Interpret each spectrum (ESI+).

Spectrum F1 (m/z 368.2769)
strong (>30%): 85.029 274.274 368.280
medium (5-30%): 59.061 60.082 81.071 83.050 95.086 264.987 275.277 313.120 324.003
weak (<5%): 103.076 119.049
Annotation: Ion formula probably C21H38NO4+. A better scan would help confirm this. It comes off at 141 s.

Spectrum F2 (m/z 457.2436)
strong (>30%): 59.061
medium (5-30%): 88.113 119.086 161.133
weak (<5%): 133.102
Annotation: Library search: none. Candidate ion formulas, none certain: C24H33N4O5+ (score 0.12, explains 90%). Low-mass fragments fit 119.086 C9H11+, 88.113 C5H14N+, 59.061 C2H7N2+. It comes off at 156 s.

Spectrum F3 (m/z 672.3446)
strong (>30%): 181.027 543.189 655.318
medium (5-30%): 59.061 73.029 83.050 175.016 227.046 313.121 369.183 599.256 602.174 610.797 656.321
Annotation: Ion C33H56NO9P2+, likely [M+NH4]+ of C33H52O9P2; structure open. Estimated probability 0.73. It comes off at 160 s.
Peak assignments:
  73.029 C3H5O2+
  83.050 C5H7O+
  175.016 C6H8O4P+
  181.027 C5H10O5P+
  227.046 C10H12O4P+
  369.183 C19H30O5P+
  543.189 C25H37O9P2+
  599.256 C29H45O9P2+
  655.318 C33H53O9P2+
Structure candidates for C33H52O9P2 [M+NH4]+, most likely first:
  CC(C)(C)c1ccc(OP(=O)(O)OCC2(CO)COP(=O)(Oc3ccc(C(C)(C)C)cc3C(C)(C)C)OC2)c(C(C)(C)C)c1 (in silico), p=0.13
  something else, p=0.87

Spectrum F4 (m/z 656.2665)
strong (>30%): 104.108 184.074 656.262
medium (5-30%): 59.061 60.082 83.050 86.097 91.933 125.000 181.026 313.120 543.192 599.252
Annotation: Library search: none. No formula scored well. Low-mass fragments fit 104.108 C5H14NO+, 86.097 C5H12N+, 60.082 C3H10N+, 59.061 C2H7N2+. It comes off at 180 s.

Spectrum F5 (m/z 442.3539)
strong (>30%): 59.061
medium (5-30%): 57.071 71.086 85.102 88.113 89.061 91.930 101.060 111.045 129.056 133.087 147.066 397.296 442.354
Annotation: Ion formula probably C25H48NO5+. A better scan would help confirm this. Some main peaks are unassigned, so the spectrum may be mixed. It comes off at 218 s.

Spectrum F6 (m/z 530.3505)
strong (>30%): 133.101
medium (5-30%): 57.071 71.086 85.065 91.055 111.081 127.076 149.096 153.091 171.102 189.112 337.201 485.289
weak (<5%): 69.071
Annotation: Ion C31H48NO6+, likely [M+NH4]+ of C31H44O6; structure open. Class: Benzene and substituted derivatives. Estimated probability 0.89. It comes off at 224 s.
Peak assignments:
  57.071 C4H9+
  69.071 C5H9+
  71.086 C5H11+
  85.065 C5H9O+
  91.055 C7H7+
  111.081 C7H11O+
  127.076 C7H11O2+
  133.101 C10H13+
  149.096 C10H13O+
  153.091 C9H13O2+
  171.102 C9H15O3+
  189.112 C9H17O4+
  337.201 C19H29O5+
  485.289 C29H41O6+

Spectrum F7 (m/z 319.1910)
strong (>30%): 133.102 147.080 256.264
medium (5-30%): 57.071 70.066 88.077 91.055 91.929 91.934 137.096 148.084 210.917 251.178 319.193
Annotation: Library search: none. No formula scored well. Low-mass fragments fit 133.102 C10H13+, 91.055 C7H7+, 88.077 C4H10NO+, 70.066 C4H8N+, 57.071 C4H9+. It comes off at 228 s.

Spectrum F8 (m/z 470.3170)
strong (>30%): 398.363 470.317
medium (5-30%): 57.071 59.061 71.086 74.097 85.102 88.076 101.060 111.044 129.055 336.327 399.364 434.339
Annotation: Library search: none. No formula scored well. Low-mass fragments fit 88.076 C4H10NO+, 85.102 C6H13+, 74.097 C4H12N+, 71.086 C5H11+, 59.061 C2H7N2+, 57.071 C4H9+. It comes off at 228 s.

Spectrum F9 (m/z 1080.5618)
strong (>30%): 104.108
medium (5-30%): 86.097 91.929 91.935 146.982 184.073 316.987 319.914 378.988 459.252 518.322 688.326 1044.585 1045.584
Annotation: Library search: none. No formula scored well. Neutral losses: HCl to 1044.585. Low-mass fragments fit 104.108 C5H14NO+, 86.097 C5H12N+. It comes off at 239 s.

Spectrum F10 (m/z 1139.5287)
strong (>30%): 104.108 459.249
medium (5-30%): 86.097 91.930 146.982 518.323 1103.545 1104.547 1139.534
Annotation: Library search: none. No formula scored well. Low-mass fragments fit 104.108 C5H14NO+, 86.097 C5H12N+. It comes off at 239 s.

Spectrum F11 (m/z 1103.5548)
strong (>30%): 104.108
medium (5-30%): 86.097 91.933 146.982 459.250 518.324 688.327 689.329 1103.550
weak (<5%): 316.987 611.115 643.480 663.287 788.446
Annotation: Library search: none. No formula scored well. Low-mass fragments fit 104.108 C5H14NO+, 86.097 C5H12N+. It comes off at 243 s.

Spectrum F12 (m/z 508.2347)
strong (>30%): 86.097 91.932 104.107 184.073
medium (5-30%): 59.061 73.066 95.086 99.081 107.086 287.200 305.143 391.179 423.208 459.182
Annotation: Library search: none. No formula scored well. Low-mass fragments fit 107.086 C8H11+, 104.107 C5H14NO+, 95.086 C7H11+, 86.097 C5H12N+, 59.061 C2H7N2+. It comes off at 245 s.

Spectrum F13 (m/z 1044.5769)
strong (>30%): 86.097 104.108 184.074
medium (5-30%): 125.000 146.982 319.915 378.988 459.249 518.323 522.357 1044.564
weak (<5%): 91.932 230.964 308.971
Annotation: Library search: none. No formula scored well. Low-mass fragments fit 104.108 C5H14NO+, 86.097 C5H12N+. It comes off at 245 s.

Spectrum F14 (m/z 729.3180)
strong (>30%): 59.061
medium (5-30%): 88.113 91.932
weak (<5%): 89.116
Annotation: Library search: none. No formula scored well. Low-mass fragments fit 88.113 C5H14N+, 59.061 C2H7N2+. It comes off at 260 s.

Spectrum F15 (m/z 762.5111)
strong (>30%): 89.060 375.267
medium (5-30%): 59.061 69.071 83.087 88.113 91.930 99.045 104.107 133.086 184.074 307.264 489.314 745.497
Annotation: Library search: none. No formula scored well. Low-mass fragments fit 104.107 C5H14NO+, 89.060 C4H9O2+, 88.113 C5H14N+, 83.087 C6H11+, 69.071 C5H9+, 59.061 C2H7N2+. It comes off at 260 s.

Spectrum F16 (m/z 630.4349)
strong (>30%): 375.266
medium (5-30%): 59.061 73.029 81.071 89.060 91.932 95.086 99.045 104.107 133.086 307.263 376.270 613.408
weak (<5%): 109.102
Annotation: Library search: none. Candidate ion formulas, none certain: C37H60NO7+ (score 0.62, explains 89%); C35H61NNaO7+ (score 0.14, explains 89%). Under C37H60NO7+: peaks explained: 613.408 C37H57O7+, 307.263 C20H35O2+, 109.102 C8H13+, 99.045 C5H7O2+, 95.086 C7H11+, 81.071 C6H9+, 73.029 C3H5O2+. Neutral losses: NH3 to 613.408. It comes off at 270 s.

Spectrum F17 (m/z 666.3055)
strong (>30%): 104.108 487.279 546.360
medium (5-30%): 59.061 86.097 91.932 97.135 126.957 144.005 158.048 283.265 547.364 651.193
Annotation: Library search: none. No formula scored well. Low-mass fragments fit 104.108 C5H14NO+, 86.097 C5H12N+, 59.061 C2H7N2+. It comes off at 311 s.

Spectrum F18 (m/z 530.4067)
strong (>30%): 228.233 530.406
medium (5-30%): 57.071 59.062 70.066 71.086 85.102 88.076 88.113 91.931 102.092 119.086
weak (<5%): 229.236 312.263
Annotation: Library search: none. Candidate ion formulas, none certain: C29H56NO7+ (score 0.40, explains 78%). Low-mass fragments fit 119.086 C9H11+, 88.113 C5H14N+, 88.076 C4H10NO+, 85.102 C6H13+, 71.086 C5H11+, 70.066 C4H8N+, 59.062 C2H7N2+, 57.071 C4H9+. It comes off at 332 s.

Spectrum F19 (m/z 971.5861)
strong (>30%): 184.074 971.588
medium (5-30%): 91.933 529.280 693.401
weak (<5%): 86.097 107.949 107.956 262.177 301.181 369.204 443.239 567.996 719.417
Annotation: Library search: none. No formula scored well. Low-mass fragments fit 86.097 C5H12N+. It comes off at 342 s.

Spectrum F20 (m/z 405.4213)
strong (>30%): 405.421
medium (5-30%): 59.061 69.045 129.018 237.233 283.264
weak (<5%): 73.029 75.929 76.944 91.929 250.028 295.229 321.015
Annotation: Ion formula probably C27H53N2+. Estimated probability 0.73. It comes off at 346 s.
Peak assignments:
  59.061 C2H7N2+
  69.045 C3H5N2+
  237.233 C15H29N2+
  405.421 C27H53N2+ precursor
Structure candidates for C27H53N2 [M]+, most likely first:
  1,3-didodecylimidazol-1-ium, CCCCCCCCCCCCn1cc[n+](CCCCCCCCCCCC)c1, p=0.30
  1,1-didodecylimidazol-1-ium, CCCCCCCCCCCC[N+]1(CCCCCCCCCCCC)C=CN=C1, p=0.10
  1,1-bis(10-methylundecyl)imidazol-1-ium, CC(C)CCCCCCCCC[N+]1(CCCCCCCCCC(C)C)C=CN=C1, p=0.08
  1-dodecan-2-yl-3-dodecylimidazol-3-ium, CCCCCCCCCCCC[n+]1ccn(C(C)CCCCCCCCCC)c1, p=0.08
  something else, p=0.44

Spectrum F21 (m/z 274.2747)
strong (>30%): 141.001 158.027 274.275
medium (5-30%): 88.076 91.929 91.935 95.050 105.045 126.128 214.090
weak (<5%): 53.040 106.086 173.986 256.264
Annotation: The ion is C16H36NO2+. It comes off at 349 s.

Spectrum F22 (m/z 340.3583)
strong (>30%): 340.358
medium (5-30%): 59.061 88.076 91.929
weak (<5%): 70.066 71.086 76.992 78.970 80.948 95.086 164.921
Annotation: The ion is C22H46NO+. A better scan would help confirm this. It comes off at 389 s.

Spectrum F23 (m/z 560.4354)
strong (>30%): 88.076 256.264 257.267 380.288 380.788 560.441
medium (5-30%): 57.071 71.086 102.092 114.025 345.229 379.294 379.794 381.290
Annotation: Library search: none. No formula scored well. Low-mass fragments fit 88.076 C4H10NO+, 71.086 C5H11+, 57.071 C4H9+. It comes off at 407 s.

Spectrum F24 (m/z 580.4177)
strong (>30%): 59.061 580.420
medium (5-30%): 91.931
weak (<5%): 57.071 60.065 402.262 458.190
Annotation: The ion is C31H59NNaO7+. Another ion of the same compound would help confirm this. It comes off at 410 s.

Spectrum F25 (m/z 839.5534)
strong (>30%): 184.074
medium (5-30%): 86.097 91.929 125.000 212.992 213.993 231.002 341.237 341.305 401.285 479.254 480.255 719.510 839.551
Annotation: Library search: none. No formula scored well. Low-mass fragments fit 86.097 C5H12N+. It comes off at 410 s.

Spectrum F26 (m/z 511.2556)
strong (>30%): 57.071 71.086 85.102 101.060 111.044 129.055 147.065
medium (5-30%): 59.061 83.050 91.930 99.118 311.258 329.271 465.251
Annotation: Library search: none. Candidate ion formulas, none certain: C26H39O10+ (score 0.50, explains 89%). Neutral losses: CH2O2 to 465.251. Low-mass fragments fit 99.118 C7H15+, 85.102 C6H13+, 71.086 C5H11+, 59.061 C2H7N2+, 57.071 C4H9+. It comes off at 418 s.

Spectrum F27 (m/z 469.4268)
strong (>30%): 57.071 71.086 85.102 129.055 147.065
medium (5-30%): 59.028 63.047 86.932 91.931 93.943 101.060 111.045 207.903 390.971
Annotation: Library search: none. Candidate ion formulas, none certain: C29H57O4+ (score 0.75, explains 64%). Top candidate: [M+H]+ of C29H56O4. Under C29H57O4+: peaks explained: 147.065 C6H11O4+, 129.055 C6H9O3+, 111.045 C6H7O2+, 101.060 C5H9O2+, 85.102 C6H13+, 71.086 C5H11+, 57.071 C4H9+. It comes off at 475 s.

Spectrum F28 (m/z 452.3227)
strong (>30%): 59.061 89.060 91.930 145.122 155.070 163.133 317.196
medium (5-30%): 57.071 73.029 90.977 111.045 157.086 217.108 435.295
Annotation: Likely Bis[2-(2-butoxyethoxy)ethyl] hexandioate, CCCCOCCOCCOC(=O)CCCCC(=O)OCCOCCOCCCC or a close isomer (C22H42O8, [M+NH4]+). Estimated probability 0.89. It comes off at 479 s.
Peak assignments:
  57.071 C4H9+
  73.029 C3H5O2+
  89.060 C4H9O2+
  111.045 C6H7O2+
  145.122 C8H17O2+
  155.070 C8H11O3+
  157.086 C8H13O3+
  163.133 C8H19O3+
  217.108 C10H17O5+
  435.295 C22H43O8+
Structure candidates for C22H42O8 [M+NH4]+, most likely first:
  Bis[2-(2-butoxyethoxy)ethyl] hexandioate, CCCCOCCOCCOC(=O)CCCCC(=O)OCCOCCOCCCC, p=0.35
  bis[2-[2-(2-methylpropoxy)ethoxy]ethyl] hexanedioate, CC(C)COCCOCCOC(=O)CCCCC(=O)OCCOCCOCC(C)C, p=0.04
  bis[2-(2-butoxyethoxy)ethyl] 2-propylpropanedioate, CCCCOCCOCCOC(=O)C(CCC)C(=O)OCCOCCOCCCC, p=0.04
  something else, p=0.57

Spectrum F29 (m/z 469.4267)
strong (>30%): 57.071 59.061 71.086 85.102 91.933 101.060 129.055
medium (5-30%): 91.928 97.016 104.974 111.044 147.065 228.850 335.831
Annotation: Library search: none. No formula scored well. Low-mass fragments fit 85.102 C6H13+, 71.086 C5H11+, 59.061 C2H7N2+, 57.071 C4H9+. It comes off at 500 s.

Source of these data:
Source: Homo sapiens
Mass spectrometer: Q-Exactive
Preparation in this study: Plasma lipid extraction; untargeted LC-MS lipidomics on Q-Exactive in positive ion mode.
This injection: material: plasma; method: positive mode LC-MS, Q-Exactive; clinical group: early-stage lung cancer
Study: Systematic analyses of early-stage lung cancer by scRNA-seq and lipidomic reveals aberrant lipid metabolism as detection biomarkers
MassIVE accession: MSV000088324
